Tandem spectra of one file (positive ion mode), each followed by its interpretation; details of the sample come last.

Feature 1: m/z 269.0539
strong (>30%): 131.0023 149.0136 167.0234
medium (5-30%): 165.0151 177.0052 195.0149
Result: Reads as metal adduct ion. Confidence 0.70. RT = 3.5 min

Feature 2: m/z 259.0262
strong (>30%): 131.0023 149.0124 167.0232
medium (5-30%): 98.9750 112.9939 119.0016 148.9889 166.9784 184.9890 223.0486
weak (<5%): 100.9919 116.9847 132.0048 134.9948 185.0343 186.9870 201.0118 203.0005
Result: Reads as metal adduct ion. Confidence 0.82. RT = 3.6 min

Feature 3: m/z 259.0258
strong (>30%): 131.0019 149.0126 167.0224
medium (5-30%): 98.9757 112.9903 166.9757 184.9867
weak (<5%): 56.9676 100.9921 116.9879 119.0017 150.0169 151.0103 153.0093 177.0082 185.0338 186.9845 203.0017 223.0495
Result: Reads as metal adduct ion. Confidence 0.82. RT = 4.0 min

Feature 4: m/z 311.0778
strong (>30%): 131.0014 149.0121 156.0764 [C6H10N3O2+] 167.0221
medium (5-30%): 92.0506 [C6H6N+] 108.0458 112.9922 125.0581 156.0126 171.0003 173.0609 175.0293 185.0321 221.0345 [C5H9N4O4S+ loss of C7H6] 239.0456
weak (<5%): 98.9753 [H3O4S+] 154.0629 163.0244 164.9855 177.0110 [C8H5N2OS+]
Result: [M+H]+ of C12H14N4O4S; a weak lead is Sulfadimethoxine, COc1cc(NS(=O)(=O)c2ccc(N)cc2)nc(OC)n1 or something close to it. Confidence 0.50. RT = 4.0 min.
Ranked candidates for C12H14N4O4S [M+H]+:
  Sulfadimethoxine, COc1cc(NS(=O)(=O)c2ccc(N)cc2)nc(OC)n1, p=0.18
  other, p=0.82

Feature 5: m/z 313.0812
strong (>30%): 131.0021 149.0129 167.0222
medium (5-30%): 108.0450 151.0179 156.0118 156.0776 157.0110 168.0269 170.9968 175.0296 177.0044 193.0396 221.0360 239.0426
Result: Reads as metal adduct ion. Confidence 0.83. RT = 4.1 min

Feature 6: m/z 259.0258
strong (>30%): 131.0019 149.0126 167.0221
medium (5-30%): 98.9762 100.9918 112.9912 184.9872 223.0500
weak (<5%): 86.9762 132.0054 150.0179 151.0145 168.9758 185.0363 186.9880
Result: Reads as metal adduct ion. Confidence 0.82. RT = 4.6 min

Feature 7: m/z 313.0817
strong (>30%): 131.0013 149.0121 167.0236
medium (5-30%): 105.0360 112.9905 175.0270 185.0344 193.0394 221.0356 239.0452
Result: Reads as metal adduct ion. Confidence 0.83. RT = 4.7 min

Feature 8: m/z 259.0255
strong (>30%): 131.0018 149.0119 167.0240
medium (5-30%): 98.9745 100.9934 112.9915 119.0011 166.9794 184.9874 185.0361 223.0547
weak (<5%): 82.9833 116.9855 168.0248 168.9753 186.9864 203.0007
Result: Reads as metal adduct ion. Confidence 0.82. RT = 5.1 min

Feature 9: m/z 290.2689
strong (>30%): 242.2482 [C15H32NO+ loss of CH4O2] 290.2703 [C16H36NO3+ (precursor)]
medium (5-30%): 88.0770 89.0771 118.0870 [C5H12NO2+] 122.0814 [C4H12NO3+] 149.0118 243.2487 272.2583 [C16H34NO2+ loss of H2O]
weak (<5%): 74.0617 131.0006
Result: C16H36NO3+; most likely C16H35NO3 as [M+H]+. No structure assigned. Likely class: Organonitrogen compounds. Confidence 0.81. RT = 5.3 min.
Ranked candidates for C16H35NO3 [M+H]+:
  N,N-bis(2-hydroxyethyl)dodecan-1-amine oxide, CCCCCCCCCCCC[N+]([O-])(CCO)CCO, p=0.46
  other, p=0.54

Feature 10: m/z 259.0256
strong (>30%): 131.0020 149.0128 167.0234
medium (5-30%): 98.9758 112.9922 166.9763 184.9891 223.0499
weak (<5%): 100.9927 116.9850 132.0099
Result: Reads as metal adduct ion. Confidence 0.82. RT = 5.6 min

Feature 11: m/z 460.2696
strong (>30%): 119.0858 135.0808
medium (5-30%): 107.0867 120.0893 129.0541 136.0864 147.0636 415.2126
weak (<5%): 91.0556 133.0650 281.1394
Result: Formula: undetermined. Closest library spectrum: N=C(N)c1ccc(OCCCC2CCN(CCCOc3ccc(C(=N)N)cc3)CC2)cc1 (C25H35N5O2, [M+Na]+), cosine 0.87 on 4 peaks; too weak to name it. RT = 5.8 min

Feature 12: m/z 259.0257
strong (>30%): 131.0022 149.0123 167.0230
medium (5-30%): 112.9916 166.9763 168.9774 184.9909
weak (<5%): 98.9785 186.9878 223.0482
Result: Reads as metal adduct ion. Confidence 0.82. RT = 6.2 min

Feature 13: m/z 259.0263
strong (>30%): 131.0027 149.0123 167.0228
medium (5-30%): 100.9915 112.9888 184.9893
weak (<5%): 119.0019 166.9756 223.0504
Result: Reads as metal adduct ion. Confidence 0.82. RT = 6.7 min

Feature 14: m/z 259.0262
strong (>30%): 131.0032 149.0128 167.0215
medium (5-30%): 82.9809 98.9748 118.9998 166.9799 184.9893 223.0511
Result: Reads as metal adduct ion. Confidence 0.82. RT = 7.3 min

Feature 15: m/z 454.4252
strong (>30%): 138.1283 [C9H16N+] 166.1236 [C10H16NO+] 184.1343 [C10H18NO2+] 270.3159 [C18H40N+] 408.4208 [C27H54NO+ loss of CH2O2] 436.4163 [C28H54NO2+ loss of H2O]
medium (5-30%): 121.1010 [C9H13+] 139.1297 185.1373 268.2992 [C18H38N+] 271.3196 409.4234 437.4146
weak (<5%): 93.0700 113.1333 269.3035 272.3232 284.8168 408.3703 438.4253
Result: [M+H]+ of C28H55NO3; a weak lead is 10-(octadecylamino)-10-oxodecanoic acid, CCCCCCCCCCCCCCCCCCNC(=O)CCCCCCCCC(=O)O or something close to it. Likely class: Fatty Acyls. Confidence 0.69. RT = 9.2 min.
Ranked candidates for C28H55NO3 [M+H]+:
  10-(octadecylamino)-10-oxodecanoic acid, CCCCCCCCCCCCCCCCCCNC(=O)CCCCCCCCC(=O)O, p=0.69
  other, p=0.31

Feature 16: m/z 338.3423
strong (>30%): 69.0716 81.0713 83.0865 [C6H11+] 93.0707 [C7H9+] 95.0863 [C7H11+] 97.0649 [C6H9O+] 97.1018 [C7H13+] 100.0758 [C5H10NO+] 107.0858 [C8H11+] 109.1012 [C8H13+] 111.0809 [C7H11O+] 111.1168 [C8H15+] 114.0916 [C6H12NO+] 121.1019 [C9H13+] 125.0965 [C8H13O+] 128.1073 [C7H14NO+] 135.1173 [C10H15+] 139.1118 [C9H15O+] 149.1327 [C11H17+] 163.1488 [C12H19+] 303.3060 [C22H39+ loss of H2O + NH3] 321.3144 [C22H41O+ loss of NH3] 338.3412 [C22H44NO+ (precursor)]
medium (5-30%): 71.0868 79.0554 [C6H7+] 85.1009 [C6H13+] 86.0607 [C4H8NO+] 123.1178 [C9H15+] 142.1222 [C8H16NO+] 153.1284 [C10H17O+] 156.1380 [C9H18NO+] 167.1418 [C11H19O+] 177.1645 [C13H21+] 198.1861 [C12H24NO+] 212.2028 296.3333 [C20H42N+ loss of C2H2O]
Result: C22H44NO+; most likely C22H43NO as [M+H]+. No structure assigned. Likely class: Fatty Acyls. Confidence 0.97. RT = 9.2 min

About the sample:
Acquired on: maXis
Study design: Metabolic profiling of apple cider and apple skin from four apple varieties (Fuji, Ribston Pippin, Newtown Pippin, Granny ). Samples were extracted with alcohol-water mixtures and analysed by LC-MS/MS. Solvent blanks and standard mixes serve as controls.
Run details: run type: blank
Tags: apple cider
